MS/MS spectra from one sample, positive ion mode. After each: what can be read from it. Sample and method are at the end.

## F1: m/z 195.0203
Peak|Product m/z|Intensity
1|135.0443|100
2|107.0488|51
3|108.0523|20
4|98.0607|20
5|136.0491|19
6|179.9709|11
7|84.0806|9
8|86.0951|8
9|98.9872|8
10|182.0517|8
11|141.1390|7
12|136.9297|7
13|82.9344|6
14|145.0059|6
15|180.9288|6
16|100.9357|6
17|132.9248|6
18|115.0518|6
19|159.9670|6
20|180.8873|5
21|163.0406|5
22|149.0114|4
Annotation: No confident match or formula. It comes off at 4.6 min.

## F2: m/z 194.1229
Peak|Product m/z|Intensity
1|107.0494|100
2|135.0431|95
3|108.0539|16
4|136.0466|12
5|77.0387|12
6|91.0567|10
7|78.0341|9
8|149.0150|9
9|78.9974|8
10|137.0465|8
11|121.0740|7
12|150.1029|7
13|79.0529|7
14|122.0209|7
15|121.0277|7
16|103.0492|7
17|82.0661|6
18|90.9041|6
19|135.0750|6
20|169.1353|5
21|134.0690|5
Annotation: Not annotated. It comes off at 4.7 min.

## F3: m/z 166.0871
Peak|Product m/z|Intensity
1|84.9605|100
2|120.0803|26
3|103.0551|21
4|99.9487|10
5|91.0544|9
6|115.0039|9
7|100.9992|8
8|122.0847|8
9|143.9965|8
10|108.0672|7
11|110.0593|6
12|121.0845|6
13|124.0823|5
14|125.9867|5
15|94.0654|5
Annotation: The ion is C9H12NO2+. Much of the strong signal is not assigned to this ion. It comes off at 4.7 min.

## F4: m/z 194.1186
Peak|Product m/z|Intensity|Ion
1|135.0445|100|C8H7O2+ (C3H9N lost)
2|107.0496|86|C7H7O+ (C4H9NO lost)
3|136.0480|26|
4|194.1149|15|
5|98.0481|12|
6|174.9693|9|
7|81.9584|9|
8|123.0446|8|C7H7O2+ (C4H9N lost)
9|190.9125|8|
10|158.9298|7|
11|137.0808|7|
12|84.9591|5|
Annotation: The ion is C11H16NO2+. This scan alone may not settle the call. It comes off at 4.7 min.

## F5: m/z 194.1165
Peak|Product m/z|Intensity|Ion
1|135.0442|100|C8H7O2+ (C3H9N lost)
2|107.0493|85|C7H7O+ (C4H9NO lost)
3|84.9596|12|
4|112.1383|10|
5|108.0534|10|
6|180.9040|9|
7|102.9496|8|
8|109.0547|8|
9|142.9841|7|
10|98.0606|7|C5H8NO+ (C6H8O lost)
11|104.0512|7|
12|135.0890|7|
13|107.0845|7|C8H11+ (C3H5NO2 lost)
14|164.9806|6|
15|124.1088|6|
16|113.0405|6|
17|164.0604|6|
18|174.9721|6|
19|105.0704|6|C8H9+ (C3H7NO2 lost)
20|78.9954|5|
21|97.9899|4|
22|125.0417|4|
Annotation: The ion is C11H16NO2+. This scan alone may not settle the call. It comes off at 4.8 min.

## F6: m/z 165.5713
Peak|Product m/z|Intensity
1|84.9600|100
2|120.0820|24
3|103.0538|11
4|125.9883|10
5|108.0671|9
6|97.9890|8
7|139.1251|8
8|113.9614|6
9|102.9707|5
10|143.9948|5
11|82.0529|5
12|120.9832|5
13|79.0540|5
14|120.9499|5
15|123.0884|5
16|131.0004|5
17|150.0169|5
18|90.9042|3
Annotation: Unknown. It comes off at 4.8 min.

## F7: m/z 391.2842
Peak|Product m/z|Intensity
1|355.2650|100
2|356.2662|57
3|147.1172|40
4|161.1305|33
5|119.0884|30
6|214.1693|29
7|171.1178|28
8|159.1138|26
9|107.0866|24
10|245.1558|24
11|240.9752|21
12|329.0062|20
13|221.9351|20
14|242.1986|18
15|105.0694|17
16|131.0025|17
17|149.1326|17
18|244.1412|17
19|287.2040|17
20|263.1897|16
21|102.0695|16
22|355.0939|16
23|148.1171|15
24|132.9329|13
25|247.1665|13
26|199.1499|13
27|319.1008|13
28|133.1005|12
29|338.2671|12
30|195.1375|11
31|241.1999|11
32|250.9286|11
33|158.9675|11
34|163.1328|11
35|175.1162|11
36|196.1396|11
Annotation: The ion is C24H39O4+. Much of the strong signal is not assigned to this ion. It comes off at 4.8 min.

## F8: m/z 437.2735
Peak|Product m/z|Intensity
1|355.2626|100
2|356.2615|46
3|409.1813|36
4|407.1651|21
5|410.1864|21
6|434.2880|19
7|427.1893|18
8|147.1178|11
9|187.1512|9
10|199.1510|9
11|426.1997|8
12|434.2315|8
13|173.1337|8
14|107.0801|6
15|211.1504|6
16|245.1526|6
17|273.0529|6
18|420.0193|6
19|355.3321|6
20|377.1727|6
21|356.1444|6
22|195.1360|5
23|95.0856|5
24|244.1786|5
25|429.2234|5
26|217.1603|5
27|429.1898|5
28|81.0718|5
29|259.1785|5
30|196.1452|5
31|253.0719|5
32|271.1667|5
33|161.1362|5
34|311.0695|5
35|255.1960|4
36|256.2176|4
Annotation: Ion formula probably C25H41O4S+. This scan alone may not settle the call. Much of the strong signal is not assigned to this ion. It comes off at 4.9 min.

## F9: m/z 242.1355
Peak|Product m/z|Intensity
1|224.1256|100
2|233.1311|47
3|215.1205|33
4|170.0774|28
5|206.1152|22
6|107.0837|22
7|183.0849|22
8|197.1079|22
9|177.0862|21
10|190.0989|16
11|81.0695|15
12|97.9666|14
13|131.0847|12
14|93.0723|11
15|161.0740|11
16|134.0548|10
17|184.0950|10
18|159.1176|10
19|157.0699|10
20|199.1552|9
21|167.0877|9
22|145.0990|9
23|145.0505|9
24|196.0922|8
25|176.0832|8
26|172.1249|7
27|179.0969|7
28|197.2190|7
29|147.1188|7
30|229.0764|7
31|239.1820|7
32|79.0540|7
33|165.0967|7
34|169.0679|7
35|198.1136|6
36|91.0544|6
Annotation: Mass differences fit H2O to 224.1256, 2 H2O to 206.1152. It comes off at 4.9 min.

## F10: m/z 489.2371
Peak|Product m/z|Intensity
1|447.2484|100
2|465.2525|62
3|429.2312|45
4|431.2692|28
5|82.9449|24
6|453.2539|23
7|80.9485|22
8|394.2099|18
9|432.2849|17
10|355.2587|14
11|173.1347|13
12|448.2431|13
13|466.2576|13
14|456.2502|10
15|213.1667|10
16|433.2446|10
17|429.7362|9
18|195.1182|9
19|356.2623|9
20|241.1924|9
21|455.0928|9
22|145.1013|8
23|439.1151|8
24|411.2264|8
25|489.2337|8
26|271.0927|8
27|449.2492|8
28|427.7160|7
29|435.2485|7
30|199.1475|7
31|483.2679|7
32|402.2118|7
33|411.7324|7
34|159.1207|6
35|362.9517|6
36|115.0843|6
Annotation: By mass alone: 145.1013 C11H13+. It comes off at 4.9 min.

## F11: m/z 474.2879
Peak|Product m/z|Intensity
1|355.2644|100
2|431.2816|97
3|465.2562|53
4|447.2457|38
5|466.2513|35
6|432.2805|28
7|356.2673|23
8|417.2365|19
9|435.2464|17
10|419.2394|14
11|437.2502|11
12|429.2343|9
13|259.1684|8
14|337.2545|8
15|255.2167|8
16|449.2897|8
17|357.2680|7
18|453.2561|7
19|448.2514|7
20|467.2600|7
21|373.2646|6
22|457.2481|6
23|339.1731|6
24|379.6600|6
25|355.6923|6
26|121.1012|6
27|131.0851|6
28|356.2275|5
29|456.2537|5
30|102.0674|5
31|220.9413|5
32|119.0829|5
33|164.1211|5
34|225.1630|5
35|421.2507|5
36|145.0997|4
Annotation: Mass differences fit HNCO to 431.2816. By mass alone: 131.0851 C10H11+, 121.1012 C9H13+. It comes off at 4.9 min.

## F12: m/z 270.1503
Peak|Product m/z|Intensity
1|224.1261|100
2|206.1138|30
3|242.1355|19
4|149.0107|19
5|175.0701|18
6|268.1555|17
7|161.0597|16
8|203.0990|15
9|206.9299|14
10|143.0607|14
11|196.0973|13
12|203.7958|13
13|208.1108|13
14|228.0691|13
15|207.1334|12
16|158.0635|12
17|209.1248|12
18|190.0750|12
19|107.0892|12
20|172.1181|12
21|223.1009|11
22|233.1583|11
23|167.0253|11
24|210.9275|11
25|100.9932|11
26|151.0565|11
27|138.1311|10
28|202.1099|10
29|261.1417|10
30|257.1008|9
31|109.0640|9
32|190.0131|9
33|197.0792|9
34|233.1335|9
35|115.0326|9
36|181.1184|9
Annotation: Ion formula probably C17H20NO2+. This scan alone may not settle the call. Much of the strong signal is not assigned to this ion. It comes off at 4.9 min.

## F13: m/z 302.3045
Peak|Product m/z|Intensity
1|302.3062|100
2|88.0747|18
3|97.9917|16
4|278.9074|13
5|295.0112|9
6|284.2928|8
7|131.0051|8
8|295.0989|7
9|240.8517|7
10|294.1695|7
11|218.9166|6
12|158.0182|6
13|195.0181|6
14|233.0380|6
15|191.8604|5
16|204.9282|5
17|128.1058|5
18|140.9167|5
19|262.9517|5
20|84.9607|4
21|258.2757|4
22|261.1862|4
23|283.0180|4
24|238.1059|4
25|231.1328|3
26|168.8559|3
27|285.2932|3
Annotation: The ion is C18H40NO2+. This scan alone may not settle the call. It comes off at 5.1 min.

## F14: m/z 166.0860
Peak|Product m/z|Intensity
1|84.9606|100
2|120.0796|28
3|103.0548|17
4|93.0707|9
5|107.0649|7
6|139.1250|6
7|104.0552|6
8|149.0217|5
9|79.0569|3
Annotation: The ion is C9H12NO2+. Much of the strong signal is not assigned to this ion. It comes off at 5.3 min.

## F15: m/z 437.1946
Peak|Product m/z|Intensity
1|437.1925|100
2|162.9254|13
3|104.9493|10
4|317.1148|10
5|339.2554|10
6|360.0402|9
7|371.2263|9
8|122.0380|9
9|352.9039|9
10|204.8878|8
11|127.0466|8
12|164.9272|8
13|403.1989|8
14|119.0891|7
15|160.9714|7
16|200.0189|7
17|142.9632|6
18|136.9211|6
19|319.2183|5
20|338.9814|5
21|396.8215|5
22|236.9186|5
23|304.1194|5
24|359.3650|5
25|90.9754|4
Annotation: Ion formula probably C24H30NaO6+. This scan alone may not settle the call. It comes off at 5.5 min.

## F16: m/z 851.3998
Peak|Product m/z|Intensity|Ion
1|437.1931|100|C24H30NaO6+
2|438.1988|50|
3|439.1971|10|
4|226.9521|5|
5|549.2689|4|
6|225.1109|4|
7|539.8142|3|
8|738.0782|3|
9|415.3101|3|
10|767.9307|3|
11|419.8514|2|
12|426.2074|2|
13|228.0962|2|
14|251.1570|2|
15|715.1953|2|
16|340.0305|2|
17|408.2637|2|
18|453.2364|2|
19|618.7656|2|
20|133.0546|2|
21|234.0966|2|
22|229.1323|2|
23|270.1175|2|
24|483.2048|2|
25|550.0587|2|
26|312.0417|2|
27|397.2264|2|
28|485.1985|2|
29|357.2293|2|
30|580.8134|2|
Annotation: Ion formula probably C48H60NaO12+. This scan alone may not settle the call. It comes off at 5.5 min.

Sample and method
Organism: Fusobacterium periodonticum
Instrument: maXis
Material: bacterial culture
Strain: Fusobacterium periodonticum 1_A_54/D10
Extract: methanol
Medium: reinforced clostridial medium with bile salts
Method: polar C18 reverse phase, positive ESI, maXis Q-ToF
Time: 72 h anaerobic incubation
Project: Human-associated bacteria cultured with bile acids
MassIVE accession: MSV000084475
